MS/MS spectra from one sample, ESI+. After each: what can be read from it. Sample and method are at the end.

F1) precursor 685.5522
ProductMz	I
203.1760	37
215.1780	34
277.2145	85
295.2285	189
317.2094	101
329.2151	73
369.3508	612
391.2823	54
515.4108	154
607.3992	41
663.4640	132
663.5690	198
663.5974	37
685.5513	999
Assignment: Tentatively CCCc1oc(CCCCCCCCC(=O)OC2CCC3(C)C(=CCC4C3CCC3(C)C(C(C)CCCC(C)C)CCC43)C2)c(C)c1C or a related isomer (C45H74O3, [M+Na]+). This ion alone may not settle the call. Elutes at 573 s.

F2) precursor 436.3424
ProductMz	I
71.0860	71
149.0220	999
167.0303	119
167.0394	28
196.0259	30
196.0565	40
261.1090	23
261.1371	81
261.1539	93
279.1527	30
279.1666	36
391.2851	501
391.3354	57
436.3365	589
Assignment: Mass differences fit C2H7N to 391.2851. Small ions: 71.0860 C5H11+. Elutes at 575 s.

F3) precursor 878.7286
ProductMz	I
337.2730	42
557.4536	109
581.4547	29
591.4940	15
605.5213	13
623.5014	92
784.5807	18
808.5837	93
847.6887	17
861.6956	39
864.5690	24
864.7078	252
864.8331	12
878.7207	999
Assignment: Tentative composition C56H96NO6+. This scan alone may not settle the call. Elutes at 579 s.
Assigned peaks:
337.2730: C21H37O3+
557.4536: C36H61O4+
581.4547: C38H61O4+
591.4940: C37H67O5+
623.5014: C41H67O4+
861.6956: C56H93O6+ loss of NH3
864.7078: C55H94NO6+ loss of CH2
878.7207: precursor

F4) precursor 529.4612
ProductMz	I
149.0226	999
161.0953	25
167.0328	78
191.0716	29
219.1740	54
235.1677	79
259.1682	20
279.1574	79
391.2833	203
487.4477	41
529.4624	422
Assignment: Tentatively CCCCCCCCCCCCCCCCCCOC(=O)C=Cc1cc(C(C)(C)C)c(O)c(C(C)(C)C)c1 or a related isomer (C35H60O3, [M+H]+). Elutes at 541 s.
Assigned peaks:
149.0226: C8H5O3+
219.1740: C15H23O+
235.1677: C15H23O2+
487.4477: C33H59O2+ loss of C2H2O
529.4624: precursor
Possible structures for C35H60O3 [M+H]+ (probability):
CCCCCCCCCCCCCCCCCCOC(=O)C=Cc1cc(C(C)(C)C)c(O)c(C(C)(C)C)c1 50%
CCCCCCCCCCCCCCCC(CC)OC(=O)C=Cc1cc(C(C)(C)C)c(O)c(C(C)(C)C)c1 3%
not listed 47%

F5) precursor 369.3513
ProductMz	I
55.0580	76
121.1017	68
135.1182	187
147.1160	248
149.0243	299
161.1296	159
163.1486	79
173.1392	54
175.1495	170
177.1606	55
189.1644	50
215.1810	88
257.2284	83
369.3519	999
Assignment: Ion formula C27H45+; adduct and structure open. This scan alone may not settle the call. Elutes at 573 s.

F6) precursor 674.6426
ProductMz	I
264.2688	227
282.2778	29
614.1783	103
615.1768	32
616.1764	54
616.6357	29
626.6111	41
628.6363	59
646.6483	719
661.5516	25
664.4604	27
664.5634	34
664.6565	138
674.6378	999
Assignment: Likely the lipid Cer 42:0;O2 (C42H85NO3, [M+Na]+). This ion alone may not settle the call. Elutes at 550 s.
Assigned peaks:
264.2688: C18H34N+
282.2778: C18H36NO+
628.6363: C41H83NNaO+ loss of CH2O2
646.6483: C41H85NNaO2+ loss of CO
674.6378: precursor

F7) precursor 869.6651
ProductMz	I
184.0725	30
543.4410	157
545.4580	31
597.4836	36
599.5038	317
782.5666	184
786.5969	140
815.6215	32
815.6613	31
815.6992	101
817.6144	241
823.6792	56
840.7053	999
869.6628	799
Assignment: Tentative composition C55H90NaO6+. This ion alone may not settle the call. Elutes at 577 s.

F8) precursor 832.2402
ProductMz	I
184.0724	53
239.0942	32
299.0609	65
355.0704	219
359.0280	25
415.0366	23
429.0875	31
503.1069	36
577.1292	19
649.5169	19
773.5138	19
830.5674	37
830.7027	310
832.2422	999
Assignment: Reads as siloxane background ion. This scan alone may not settle the call. Elutes at 543 s.

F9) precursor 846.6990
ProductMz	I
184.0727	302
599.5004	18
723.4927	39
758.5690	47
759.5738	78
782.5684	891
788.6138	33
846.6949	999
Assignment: Ion formula C48H97NO8P+; adduct and structure open. This scan alone may not settle the call. Elutes at 545 s.

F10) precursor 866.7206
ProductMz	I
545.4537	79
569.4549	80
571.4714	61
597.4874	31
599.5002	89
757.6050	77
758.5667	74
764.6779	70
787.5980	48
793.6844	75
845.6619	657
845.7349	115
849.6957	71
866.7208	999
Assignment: Tentative composition C55H96NO6+. Elutes at 582 s.

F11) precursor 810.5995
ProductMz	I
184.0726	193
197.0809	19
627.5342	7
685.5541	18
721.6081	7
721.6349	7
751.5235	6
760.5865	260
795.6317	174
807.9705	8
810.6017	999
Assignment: Ion C46H85NO8P+, likely [M+H]+ of C46H84NO8P; structure open. Likely class: Glycerophospholipids. Elutes at 574 s.
Assigned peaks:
184.0726: C5H15NO4P+
197.0809: C10H13O4+
685.5541: C40H78O6P+
760.5865: C42H83NO8P+ loss of C4H2
810.6017: precursor

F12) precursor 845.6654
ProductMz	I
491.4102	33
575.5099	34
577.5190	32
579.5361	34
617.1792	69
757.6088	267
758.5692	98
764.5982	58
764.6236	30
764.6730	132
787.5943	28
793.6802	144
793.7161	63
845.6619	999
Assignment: Tentative composition C53H90NaO6+. This ion alone may not settle the call. Elutes at 581 s.

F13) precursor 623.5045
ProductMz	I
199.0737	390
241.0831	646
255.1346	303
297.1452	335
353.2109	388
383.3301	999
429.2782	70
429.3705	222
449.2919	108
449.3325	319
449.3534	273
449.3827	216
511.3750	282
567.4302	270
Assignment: Tentative composition C41H67O4+. Elutes at 581 s.

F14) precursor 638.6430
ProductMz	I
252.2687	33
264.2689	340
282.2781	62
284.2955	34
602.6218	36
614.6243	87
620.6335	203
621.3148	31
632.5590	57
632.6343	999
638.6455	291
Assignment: Ion formula C41H84NO3+; adduct and structure open. Much of the strong signal is not assigned to this ion. Elutes at 536 s.

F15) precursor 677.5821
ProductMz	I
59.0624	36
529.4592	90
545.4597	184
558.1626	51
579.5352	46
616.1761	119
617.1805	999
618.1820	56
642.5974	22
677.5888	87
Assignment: Tentative composition C41H77N2O5+. This ion alone may not settle the call. Much of the strong signal is not assigned to this ion. Elutes at 542 s.

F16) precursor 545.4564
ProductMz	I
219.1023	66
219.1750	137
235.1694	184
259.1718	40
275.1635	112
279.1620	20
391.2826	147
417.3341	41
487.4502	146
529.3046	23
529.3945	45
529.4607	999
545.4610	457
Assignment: Tentative composition C35H61O4+. Elutes at 542 s.

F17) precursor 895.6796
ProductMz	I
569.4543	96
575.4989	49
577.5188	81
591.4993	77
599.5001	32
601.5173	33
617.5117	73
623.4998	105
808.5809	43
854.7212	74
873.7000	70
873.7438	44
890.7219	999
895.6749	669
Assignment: Ion formula C57H92NaO6+; adduct and structure open. This ion alone may not settle the call. Elutes at 584 s.

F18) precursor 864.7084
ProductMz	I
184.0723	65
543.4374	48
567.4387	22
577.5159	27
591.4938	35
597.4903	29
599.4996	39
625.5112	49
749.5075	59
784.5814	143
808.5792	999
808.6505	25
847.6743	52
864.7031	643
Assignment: Tentative composition C55H94NO6+. Much of the strong signal is not assigned to this ion. Elutes at 579 s.

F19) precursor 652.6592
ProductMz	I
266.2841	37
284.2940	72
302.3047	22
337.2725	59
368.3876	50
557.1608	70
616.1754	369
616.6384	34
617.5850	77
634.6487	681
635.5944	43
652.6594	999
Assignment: Tentatively the lipid Cer 42:0;O2 (C42H85NO3, [M+H]+). Elutes at 546 s.
Assigned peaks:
266.2841: C18H36N+
284.2940: C18H38NO+
368.3876: C24H50NO+
616.6384: C42H82NO+ loss of 2 H2O
634.6487: C42H84NO2+ loss of H2O
652.6594: precursor

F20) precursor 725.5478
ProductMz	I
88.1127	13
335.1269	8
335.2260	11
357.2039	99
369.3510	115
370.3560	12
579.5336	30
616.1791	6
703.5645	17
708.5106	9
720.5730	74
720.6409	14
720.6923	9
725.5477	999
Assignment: [M+Na]+ of C47H74O4; best candidate, uncertain: CCCCCC(O)C=CC1C(=O)C=CC1CC=CCCCC(=O)OC1CCC2(C)C(=CCC3C2CCC2(C)C(C(C)CCCC(C)C)CCC32)C1. Likely class: Steroids and steroid derivatives. This ion alone may not settle the call. Elutes at 532 s.

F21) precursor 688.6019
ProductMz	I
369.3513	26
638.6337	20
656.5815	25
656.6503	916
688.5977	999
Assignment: Ion formula C42H83KNO3+; adduct and structure open. This ion alone may not settle the call. Elutes at 539 s.

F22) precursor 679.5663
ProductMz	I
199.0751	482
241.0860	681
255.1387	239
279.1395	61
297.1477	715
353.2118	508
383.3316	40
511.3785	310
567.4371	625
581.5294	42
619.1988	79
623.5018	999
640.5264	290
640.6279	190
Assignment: Tentative composition C45H75O4+. This ion alone may not settle the call. Elutes at 581 s.
Assigned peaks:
199.0751: C13H11O2+
241.0860: C15H13O3+
255.1387: C17H19O2+
279.1395: C19H19O2+
297.1477: C19H21O3+
353.2118: C23H29O3+
511.3785: C33H51O4+
567.4371: C37H59O4+
581.5294: C40H69O2+ loss of C5H6O2
623.5018: C41H67O4+ loss of C4H8

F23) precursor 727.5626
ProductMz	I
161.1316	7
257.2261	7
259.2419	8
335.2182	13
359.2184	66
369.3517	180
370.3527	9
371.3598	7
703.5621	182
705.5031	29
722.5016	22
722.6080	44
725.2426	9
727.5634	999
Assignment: Tentative composition C47H76NaO4+. This ion alone may not settle the call. Elutes at 529 s.

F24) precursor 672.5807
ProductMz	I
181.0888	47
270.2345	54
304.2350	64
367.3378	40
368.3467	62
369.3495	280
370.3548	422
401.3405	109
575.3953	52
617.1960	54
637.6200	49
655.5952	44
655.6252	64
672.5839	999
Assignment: Tentative composition C47H75O2+. The selected precursor is its M+1 isotope peak. Elutes at 563 s.

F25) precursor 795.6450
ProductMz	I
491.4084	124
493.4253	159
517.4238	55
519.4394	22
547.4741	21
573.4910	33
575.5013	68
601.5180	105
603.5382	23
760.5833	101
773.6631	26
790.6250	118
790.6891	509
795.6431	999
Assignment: Tentative composition C49H88NaO6+. Elutes at 583 s.

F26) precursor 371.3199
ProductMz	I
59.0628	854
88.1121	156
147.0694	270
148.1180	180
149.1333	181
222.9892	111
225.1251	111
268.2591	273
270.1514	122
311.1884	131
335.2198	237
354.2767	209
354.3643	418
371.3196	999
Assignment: Small ions: 149.1333 C11H17+, 88.1121 C5H14N+. Elutes at 552 s.

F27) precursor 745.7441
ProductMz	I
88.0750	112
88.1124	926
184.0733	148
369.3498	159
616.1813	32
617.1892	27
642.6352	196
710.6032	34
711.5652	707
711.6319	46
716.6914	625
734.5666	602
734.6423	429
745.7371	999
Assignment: Small ions: 88.1124 C5H14N+, 88.0750 C4H10NO+. Elutes at 558 s.

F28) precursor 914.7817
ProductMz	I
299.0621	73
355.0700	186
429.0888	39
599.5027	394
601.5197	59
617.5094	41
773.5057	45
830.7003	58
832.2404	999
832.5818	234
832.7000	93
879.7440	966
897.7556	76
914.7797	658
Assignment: Tentative composition C57H104NO7+. This scan alone may not settle the call. Elutes at 543 s.

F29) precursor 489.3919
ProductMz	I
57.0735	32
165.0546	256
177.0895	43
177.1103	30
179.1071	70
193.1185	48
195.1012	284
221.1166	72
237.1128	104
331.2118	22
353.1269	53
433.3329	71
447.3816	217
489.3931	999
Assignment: Tentative composition C31H53O4+. Elutes at 565 s.
Assigned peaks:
165.0546: C9H9O3+
179.1071: C11H15O2+
195.1012: C11H15O3+
221.1166: C13H17O3+
237.1128: C13H17O4+
433.3329: C27H45O4+ loss of C4H8
447.3816: C29H51O3+ loss of C2H2O
489.3931: precursor

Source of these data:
Species: Mus musculus
Sample metadata: time: 10 months; material: plasma; treatment: maternal Mediterranean high-fat diet, no BPA
Project: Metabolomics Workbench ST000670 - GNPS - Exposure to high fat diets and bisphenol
